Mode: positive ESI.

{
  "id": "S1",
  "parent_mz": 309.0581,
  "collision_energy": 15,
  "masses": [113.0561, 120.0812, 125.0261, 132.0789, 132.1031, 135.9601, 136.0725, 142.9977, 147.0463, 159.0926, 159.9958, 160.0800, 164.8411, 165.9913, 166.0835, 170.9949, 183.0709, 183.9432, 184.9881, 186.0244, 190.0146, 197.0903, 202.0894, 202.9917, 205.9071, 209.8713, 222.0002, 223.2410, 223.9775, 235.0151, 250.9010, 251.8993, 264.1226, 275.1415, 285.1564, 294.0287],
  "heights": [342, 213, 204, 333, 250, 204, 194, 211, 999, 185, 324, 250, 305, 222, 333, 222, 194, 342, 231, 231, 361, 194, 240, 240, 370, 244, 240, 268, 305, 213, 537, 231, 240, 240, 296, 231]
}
Fragments with one fitting formula: 142.9977 C5H3O5+, 132.1031 C6H14NO2+. It comes off at 1.2 min.

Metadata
Instrument: Waters SYNAPT G2-S
